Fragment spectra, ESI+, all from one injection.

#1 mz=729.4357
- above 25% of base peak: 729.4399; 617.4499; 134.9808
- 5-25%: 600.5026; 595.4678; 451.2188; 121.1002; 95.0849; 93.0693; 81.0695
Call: Low-mass fragments fit 121.1002 C9H13+, 95.0849 C7H11+, 93.0693 C7H9+, 81.0695 C6H9+. RT 6.9 min.

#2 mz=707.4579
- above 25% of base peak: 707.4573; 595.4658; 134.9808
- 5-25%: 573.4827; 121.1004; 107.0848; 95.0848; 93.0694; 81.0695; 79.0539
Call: C38H69NaO8P+; most likely C38H69O8P as [M+Na]+. No structure assigned. RT 6.9 min.
Chance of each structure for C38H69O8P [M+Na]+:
CCC=CCC=CCC=CCCCCCCCC(=O)OC(COC(=O)CCCCCCCCCCCCCCC)COP(=O)(O)OC 30%
CCC=CCC=CCC=CCCCCCCCC(=O)OCC(COP(=O)(O)OC)OC(=O)CCCCCCCCCCCCCCC (in silico) 4%
CCCCC=CCC=CCCCCCCCC(=O)OC(COC(=O)CCCCCCCC=CCCCCCCC)COP(=O)(O)OC 3%
not listed 63%
Peak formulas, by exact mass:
707.4573: precursor
134.9808: CH5NaO4P+
121.1004: C9H13+
107.0848: C8H11+
95.0848: C7H11+
93.0694: C7H9+
81.0695: C6H9+
79.0539: C6H7+

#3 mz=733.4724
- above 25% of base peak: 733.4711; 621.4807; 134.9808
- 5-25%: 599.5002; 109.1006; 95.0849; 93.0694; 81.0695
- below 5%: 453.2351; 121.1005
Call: Tentatively CCCCCC=CCC=CCCCCCCCC(=O)OCC(COP(=O)(O)OC)OC(=O)CCCCCCCC=CCC=CCCCCC or a related isomer (C40H71O8P, [M+Na]+). RT 7.0 min.
Chance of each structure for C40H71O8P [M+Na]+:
CCCCCC=CCC=CCCCCCCCC(=O)OCC(COP(=O)(O)OC)OC(=O)CCCCCCCC=CCC=CCCCCC 62%
CCC=CCC=CCC=CCCCCCCCCCC(=O)OC(COC(=O)CCCCCCCC=CCCCCCC)COP(=O)(O)OC 4%
not listed 34%
Peak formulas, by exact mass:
733.4711: precursor
599.5002: C39H67O4+
134.9808: CH5NaO4P+
109.1006: C8H13+
95.0849: C7H11+
93.0694: C7H9+
81.0695: C6H9+

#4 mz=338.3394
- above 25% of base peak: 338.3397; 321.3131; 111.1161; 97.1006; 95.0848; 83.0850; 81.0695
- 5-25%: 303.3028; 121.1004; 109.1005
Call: C22H44NO+; most likely C22H43NO as [M+H]+. No structure assigned. Class: Fatty Acyls. RT 6.9 min.
Peak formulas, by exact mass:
338.3397: precursor
321.3131: C22H41O+ (NH3 lost)
303.3028: C22H39+ (H2O + NH3 lost)
121.1004: C9H13+
111.1161: C8H15+
109.1005: C8H13+
97.1006: C7H13+
95.0848: C7H11+
83.0850: C6H11+
81.0695: C6H9+

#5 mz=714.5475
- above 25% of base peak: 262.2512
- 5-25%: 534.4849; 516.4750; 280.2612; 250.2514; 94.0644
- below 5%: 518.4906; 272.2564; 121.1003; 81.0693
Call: A weak lead: HexCer 34:2;O3, C40H75NO9, [M+H]+. RT 6.9 min.
Peak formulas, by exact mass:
534.4849: C34H64NO3+
516.4750: C34H62NO2+
280.2612: C18H34NO+
272.2564: C16H34NO2+
262.2512: C18H32N+
250.2514: C17H32N+
94.0644: C6H8N+
81.0693: C6H9+

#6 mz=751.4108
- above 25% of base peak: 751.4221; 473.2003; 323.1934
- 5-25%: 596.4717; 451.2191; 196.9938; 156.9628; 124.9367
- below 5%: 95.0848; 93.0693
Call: Low-mass fragments fit 95.0848 C7H11+, 93.0693 C7H9+. RT 6.9 min.

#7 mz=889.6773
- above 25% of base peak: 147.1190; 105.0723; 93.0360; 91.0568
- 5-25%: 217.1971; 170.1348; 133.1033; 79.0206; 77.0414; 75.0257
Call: No annotation. RT 6.9 min.

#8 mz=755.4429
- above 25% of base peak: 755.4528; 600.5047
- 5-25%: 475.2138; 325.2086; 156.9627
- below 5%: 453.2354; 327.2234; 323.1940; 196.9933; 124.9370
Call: No confident match or formula. RT 7.0 min.

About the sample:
Source: Cucumis melo
MS platform: Q Exactive
Sample: treatment: TasA; material: seed radicle
Title: Bacterized roots 3 (missing samples)
MassIVE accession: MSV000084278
